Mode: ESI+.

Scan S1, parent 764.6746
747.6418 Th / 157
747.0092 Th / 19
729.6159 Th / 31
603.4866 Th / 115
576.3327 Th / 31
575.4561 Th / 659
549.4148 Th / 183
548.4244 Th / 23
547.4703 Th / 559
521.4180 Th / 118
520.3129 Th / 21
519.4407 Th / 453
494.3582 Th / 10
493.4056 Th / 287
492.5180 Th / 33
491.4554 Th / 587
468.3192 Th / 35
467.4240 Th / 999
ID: Peaks explained: 547.4703 C35H63O4+, 521.4180 C32H57O5+, 519.4407 C33H59O4+. The ion is C47H90NO6+. Some main peaks are unassigned, so the spectrum may be mixed. RT 25.9 min.

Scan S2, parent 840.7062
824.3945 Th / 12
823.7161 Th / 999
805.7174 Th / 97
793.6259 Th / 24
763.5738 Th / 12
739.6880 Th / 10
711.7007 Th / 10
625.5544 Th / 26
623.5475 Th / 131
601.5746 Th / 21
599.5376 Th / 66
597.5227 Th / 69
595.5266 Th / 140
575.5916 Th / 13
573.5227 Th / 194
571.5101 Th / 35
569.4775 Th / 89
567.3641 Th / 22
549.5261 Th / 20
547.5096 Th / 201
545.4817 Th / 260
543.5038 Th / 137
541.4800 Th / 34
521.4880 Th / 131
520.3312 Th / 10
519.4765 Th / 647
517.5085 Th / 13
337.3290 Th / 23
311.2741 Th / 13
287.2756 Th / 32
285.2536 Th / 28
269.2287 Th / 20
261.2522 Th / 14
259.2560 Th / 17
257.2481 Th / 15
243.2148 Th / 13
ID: The ion is C53H94NO6+. Likely class: Glycerolipids. This scan alone may not settle the call. RT 25.9 min.

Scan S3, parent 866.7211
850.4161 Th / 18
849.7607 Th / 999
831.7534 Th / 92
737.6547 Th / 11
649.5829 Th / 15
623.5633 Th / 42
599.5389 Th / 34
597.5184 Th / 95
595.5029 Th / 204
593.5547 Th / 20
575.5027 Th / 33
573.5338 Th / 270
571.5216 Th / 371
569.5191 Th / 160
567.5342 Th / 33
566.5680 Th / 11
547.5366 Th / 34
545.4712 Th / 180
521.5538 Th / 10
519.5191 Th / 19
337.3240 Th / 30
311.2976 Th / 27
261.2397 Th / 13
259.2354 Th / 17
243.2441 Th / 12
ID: Assigned ions: 571.5216 C42H67+, 545.4712 C39H61O+. Best ion formula, uncertain: C55H96NO6+. RT 25.9 min.

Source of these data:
Source: Homo sapiens
Preparation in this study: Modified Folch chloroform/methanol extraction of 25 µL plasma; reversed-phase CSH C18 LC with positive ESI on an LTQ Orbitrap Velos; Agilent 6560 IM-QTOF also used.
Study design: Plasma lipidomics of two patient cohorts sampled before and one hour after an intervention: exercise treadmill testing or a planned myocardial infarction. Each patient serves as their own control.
Material: plasma
Method: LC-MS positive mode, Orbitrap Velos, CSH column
Extract: modified Folch chloroform/methanol
Title: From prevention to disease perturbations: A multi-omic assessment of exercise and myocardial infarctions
